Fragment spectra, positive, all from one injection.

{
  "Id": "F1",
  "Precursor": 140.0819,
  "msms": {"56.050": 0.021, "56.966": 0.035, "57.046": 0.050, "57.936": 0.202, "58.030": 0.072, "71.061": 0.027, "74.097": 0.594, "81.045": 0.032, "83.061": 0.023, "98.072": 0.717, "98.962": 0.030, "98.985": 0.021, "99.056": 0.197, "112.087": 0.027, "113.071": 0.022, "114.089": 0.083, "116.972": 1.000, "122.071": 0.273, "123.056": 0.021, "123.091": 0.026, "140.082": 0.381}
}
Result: Likely formula C6H9N3O ([M+H]+, ion C6H10N3O+). It comes off at 5.4 min.

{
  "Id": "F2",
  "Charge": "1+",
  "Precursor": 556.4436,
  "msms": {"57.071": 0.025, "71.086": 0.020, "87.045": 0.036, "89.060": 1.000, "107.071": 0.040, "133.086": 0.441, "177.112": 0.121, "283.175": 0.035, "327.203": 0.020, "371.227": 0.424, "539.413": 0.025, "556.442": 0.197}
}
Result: Likely Octaethylene glycol monododecyl ether, CCCCCCCCCCCCOCCOCCOCCOCCOCCOCCOCCOCCO or a close isomer (C28H58O9, [M+NH4]+). Likely class: Organooxygen compounds. (p = 0.74). It comes off at 5.4 min.
Possible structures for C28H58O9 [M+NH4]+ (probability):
  Octaethylene glycol monododecyl ether, CCCCCCCCCCCCOCCOCCOCCOCCOCCOCCOCCOCCO, p=0.74
  other, p=0.26
Annotated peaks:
  89.060 C4H9O2+
  107.071 C4H11O3+
  133.086 C6H13O3+
  177.112 C8H17O4+
  371.227 C16H35O9+
  556.442 precursor

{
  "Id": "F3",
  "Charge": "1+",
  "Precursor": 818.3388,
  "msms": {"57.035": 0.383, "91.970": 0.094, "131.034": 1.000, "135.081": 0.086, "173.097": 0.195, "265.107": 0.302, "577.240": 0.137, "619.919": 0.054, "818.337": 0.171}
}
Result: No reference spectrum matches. No confident formula. Fragments with one fitting formula: 135.081 C9H11O+, 57.035 C3H5O+. It comes off at 5.5 min.

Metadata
Sample origin: Solanum tuberosum
Instrument: Orbitrap
Extract: methanol with 1% acetic acid
Material: tuber skin (periderm)
Keywords: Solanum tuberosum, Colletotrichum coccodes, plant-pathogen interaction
